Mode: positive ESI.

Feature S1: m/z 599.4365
57.034 <0.12> [C3H5O+]
59.050 <1.00> [C3H7O+]
74.097 <0.14>
117.091 <0.15> [C6H13O2+]
Annotation: Tentative composition C30H63O11+. Another ion of the same compound would help confirm this. Observed at 8.2 min.

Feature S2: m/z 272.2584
57.071 <0.15> [C4H9+]
58.066 <0.33> [C3H8N+]
71.086 <0.09> [C5H11+]
85.102 <0.03> [C6H13+]
104.071 <0.36> [C4H10NO2+]
272.258 <1.00> [C16H34NO2+ precursor]
Annotation: [M+H]+ of C16H33NO2; probably 2-(Dodecyldimethylammonio)acetate, CCCCCCCCCCCC[N+](C)(C)CC(=O)[O-] or a near isomer. Likely class: Carboxylic acids and derivatives. Observed at 8.1 min.
Candidates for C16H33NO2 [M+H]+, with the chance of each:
  2-(Dodecyldimethylammonio)acetate, CCCCCCCCCCCC[N+](C)(C)CC(=O)[O-] (0.82)
  other (0.18)

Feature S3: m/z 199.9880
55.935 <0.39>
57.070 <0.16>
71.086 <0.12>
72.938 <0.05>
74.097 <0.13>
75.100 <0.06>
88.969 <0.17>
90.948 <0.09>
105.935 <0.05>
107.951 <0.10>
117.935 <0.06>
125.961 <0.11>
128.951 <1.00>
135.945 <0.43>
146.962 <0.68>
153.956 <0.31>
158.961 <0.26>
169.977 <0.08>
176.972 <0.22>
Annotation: Reads as inorganic or metal-containing ion. Observed at 8.1 min.

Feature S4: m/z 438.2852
57.016 <0.04>
57.071 <0.11> [C4H9+]
74.097 <1.00> [C4H12N+]
146.055 <0.04>
218.212 <0.29> [C12H28NO2+]
303.336 <0.06>
326.343 <0.05>
Annotation: Tentative composition C24H40NO6+. A better scan would help confirm this. Observed at 8.2 min.

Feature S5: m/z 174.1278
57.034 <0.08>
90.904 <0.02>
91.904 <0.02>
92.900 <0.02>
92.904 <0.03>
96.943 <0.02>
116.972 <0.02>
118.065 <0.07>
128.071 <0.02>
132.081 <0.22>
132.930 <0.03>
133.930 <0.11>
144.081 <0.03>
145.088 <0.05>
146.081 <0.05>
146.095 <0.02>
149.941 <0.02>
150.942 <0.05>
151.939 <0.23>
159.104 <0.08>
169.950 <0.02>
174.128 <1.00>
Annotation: The ion is C12H16N+. Observed at 8.1 min.

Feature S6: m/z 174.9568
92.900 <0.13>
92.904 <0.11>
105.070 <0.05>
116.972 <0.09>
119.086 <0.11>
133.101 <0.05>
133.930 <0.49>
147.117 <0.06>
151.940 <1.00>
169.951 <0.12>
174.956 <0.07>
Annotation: Reads as inorganic or metal-containing ion. Observed at 8.1 min.

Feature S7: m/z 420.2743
57.070 <0.11> [C4H9+]
57.962 <0.04>
74.097 <1.00> [C4H12N+]
85.102 <0.05> [C6H13+]
93.913 <0.04>
216.986 <0.35>
217.012 <0.11>
303.327 <0.11>
333.772 <0.05>
Annotation: Tentative composition C24H38NO5+. A better scan would help confirm this. Observed at 8.2 min.
Candidates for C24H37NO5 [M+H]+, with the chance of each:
  CCOC(Cc1ccc(OC(C)C(=O)N(CC(C)C)C2CCCCC2)cc1)C(=O)O (0.10)
  other (0.90)

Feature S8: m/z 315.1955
107.086 <0.07> [C8H11+]
133.102 <0.06> [C10H13+]
145.101 <0.07> [C11H13+]
157.102 <0.06> [C12H13+]
159.117 <0.07> [C12H15+]
169.102 <0.05> [C13H13+]
171.117 <0.06> [C13H15+]
183.118 <0.05> [C14H15+]
187.111 <0.05>
195.118 <0.05> [C15H15+]
199.112 <0.07> [C14H15O+]
213.128 <0.05> [C15H17O+]
223.148 <0.06> [C17H19+]
241.122 <0.04>
251.179 <0.09>
255.138 <0.06> [C17H19O2+]
269.155 <0.09> [C18H21O2+]
269.188 <0.07>
297.149 <0.05>
297.184 <0.30>
303.339 <0.09>
315.196 <1.00> [C20H27O3+ precursor]
Annotation: The ion is C20H27O3+. Observed at 8.1 min.

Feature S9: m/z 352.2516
57.071 <0.07> [C4H9+]
58.066 <0.01> [C3H8N+]
71.086 <0.03> [C5H11+]
74.097 <0.02> [C4H12N+]
84.081 <0.11> [C5H10N+]
86.097 <0.02> [C5H12N+]
166.053 <0.09> [C5H12NO3S+]
182.048 <0.01> [C5H12NO4S+]
184.064 <0.27> [C5H14NO4S+]
214.253 <0.02> [C14H32N+]
218.189 <0.02>
352.251 <1.00> [C17H38NO4S+ precursor]
Annotation: The ion is C17H38NO4S+. Observed at 8.1 min.
Candidates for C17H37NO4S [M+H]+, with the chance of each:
  dodecyl-(2-hydroxy-3-sulfopropyl)-dimethylazanium, CCCCCCCCCCCC[N+](C)(C)CC(O)CS(=O)(=O)[O-] (0.30)
  other (0.70)

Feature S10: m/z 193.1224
57.071 <0.25> [C4H9+]
95.086 <0.06> [C7H11+]
105.070 <0.09> [C8H9+]
107.086 <0.09> [C8H11+]
109.102 <0.07> [C8H13+]
119.086 <0.11> [C9H11+]
124.027 <0.05>
133.101 <0.11> [C10H13+]
135.117 <0.07> [C10H15+]
137.060 <0.35> [C8H9O2+]
137.096 <0.10> [C9H13O+]
147.080 <0.07> [C10H11O+]
147.117 <0.14> [C11H15+]
151.112 <0.08> [C10H15O+]
169.974 <0.06>
175.076 <0.06>
175.112 <0.09> [C12H15O+]
175.148 <0.07>
178.078 <0.05>
193.122 <1.00> [C12H17O2+ precursor]
Annotation: C12H17O2+; most likely C12H16O2 as [M+H]+. No structure assigned. Observed at 8.1 min.

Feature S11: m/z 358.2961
57.071 <0.10> [C4H9+]
74.097 <1.00> [C4H12N+]
137.107 <0.05>
Annotation: Tentative composition C20H40NO4+. Observed at 8.1 min.

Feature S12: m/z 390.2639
57.071 <0.11> [C4H9+]
74.097 <1.00> [C4H12N+]
218.180 <0.07>
218.206 <0.18>
Annotation: Tentative composition C23H36NO4+. Another ion of the same compound would help confirm this. Observed at 8.0 min.

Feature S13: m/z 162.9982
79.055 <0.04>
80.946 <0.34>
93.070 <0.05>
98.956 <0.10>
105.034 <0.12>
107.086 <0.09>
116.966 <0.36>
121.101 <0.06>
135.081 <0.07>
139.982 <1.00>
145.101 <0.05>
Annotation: Reads as inorganic or metal-containing ion. A better scan would help confirm this. Observed at 8.1 min.

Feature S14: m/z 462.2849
57.070 <0.11> [C4H9+]
74.097 <1.00>
219.800 <0.17>
297.112 <0.05>
303.345 <0.05>
311.078 <0.05>
Annotation: Tentative composition C26H40NO6+. A better scan would help confirm this. Observed at 8.1 min.

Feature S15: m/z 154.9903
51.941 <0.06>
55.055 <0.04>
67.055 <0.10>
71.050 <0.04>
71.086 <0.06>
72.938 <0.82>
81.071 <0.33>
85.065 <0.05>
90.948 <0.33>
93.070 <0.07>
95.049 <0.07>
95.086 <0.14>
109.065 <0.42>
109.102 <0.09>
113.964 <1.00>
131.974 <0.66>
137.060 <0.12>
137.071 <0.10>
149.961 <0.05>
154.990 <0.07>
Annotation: Probably not a sample metabolite as such: iron adduct ion, FeC4H7N2O+. Observed at 8.0 min.

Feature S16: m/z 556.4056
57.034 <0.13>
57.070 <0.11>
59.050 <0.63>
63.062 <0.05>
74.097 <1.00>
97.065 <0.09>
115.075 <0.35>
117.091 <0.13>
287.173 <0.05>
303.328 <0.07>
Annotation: Low-mass fragments fit 117.091 C6H13O2+, 115.075 C6H11O2+, 97.065 C6H9O+, 74.097 C4H12N+, 57.070 C4H9+. Formula: undetermined. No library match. Observed at 8.0 min.

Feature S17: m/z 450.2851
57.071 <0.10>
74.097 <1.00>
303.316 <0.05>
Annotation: Candidate ion formulas, none certain: C25H40NO6+ 0.51. Assuming C25H40NO6+: fragment formulas: 74.097 C4H12N+, 57.071 C4H9+. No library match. Observed at 8.0 min.

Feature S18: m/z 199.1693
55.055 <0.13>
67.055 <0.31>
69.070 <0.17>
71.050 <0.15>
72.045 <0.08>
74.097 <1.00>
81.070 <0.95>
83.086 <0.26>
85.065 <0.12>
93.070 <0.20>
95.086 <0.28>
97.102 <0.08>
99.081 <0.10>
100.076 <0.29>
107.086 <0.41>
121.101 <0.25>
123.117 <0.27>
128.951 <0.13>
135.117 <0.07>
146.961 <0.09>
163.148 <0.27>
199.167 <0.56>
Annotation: Losses from the precursor: 2 H2O to 163.148. Low-mass fragments fit 123.117 C9H15+, 99.081 C6H11O+, 97.102 C7H13+, 95.086 C7H11+, 85.065 C5H9O+, 83.086 C6H11+, 81.070 C6H9+, 71.050 C4H7O+, 69.070 C5H9+, 67.055 C5H7+. Formula: undetermined. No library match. Observed at 8.0 min.

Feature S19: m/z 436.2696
57.071 <0.11> [C4H9+]
74.097 <1.00> [C4H12N+]
103.053 <0.05>
218.911 <0.11>
218.935 <0.08>
Annotation: Tentative composition C24H38NO6+. Another ion of the same compound would help confirm this. Observed at 8.1 min.

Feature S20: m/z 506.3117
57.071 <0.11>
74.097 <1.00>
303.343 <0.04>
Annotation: Low-mass fragments fit 74.097 C4H12N+. Candidate ion formulas, none certain: C28H44NO7+ 0.43. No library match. Observed at 8.0 min.

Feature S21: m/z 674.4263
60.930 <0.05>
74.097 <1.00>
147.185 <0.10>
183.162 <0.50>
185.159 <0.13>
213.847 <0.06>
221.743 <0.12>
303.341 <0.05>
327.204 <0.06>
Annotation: Low-mass fragments fit 74.097 C4H12N+. Candidate ion formulas, none certain: C38H60NO9+ 0.34. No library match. Observed at 8.0 min.

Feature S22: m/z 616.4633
57.034 <0.08> [C3H5O+]
59.050 <1.00> [C3H7O+]
74.097 <0.13>
117.091 <0.22> [C6H13O2+]
175.133 <0.06> [C9H19O3+]
Annotation: Likely PPG (10), CC(O)COC(C)COC(C)COC(C)COC(C)COC(C)COC(C)COC(C)COC(C)COC(C)CO (C30H62O11, [M+NH4]+). Observed at 8.2 min.
Candidates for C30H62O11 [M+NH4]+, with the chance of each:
  PPG (10), CC(O)COC(C)COC(C)COC(C)COC(C)COC(C)COC(C)COC(C)COC(C)COC(C)CO (0.81)
  CC(O)COC(C)COC(C)COC(C)COC(C)COCC(C)OCC(C)OCC(C)OCC(C)OCC(C)O (0.06)
  other (0.13)

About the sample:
Source given for the study: environmental samples
Acquired on: Q Exactive
Method: LC-MS/MS positive mode, Q Exactive
Setting: CTD cast seawater
Material: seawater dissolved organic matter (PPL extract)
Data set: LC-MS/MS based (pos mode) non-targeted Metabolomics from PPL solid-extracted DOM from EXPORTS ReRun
Tags: dom, EXPORTS, Marine Metabolomics
Accession: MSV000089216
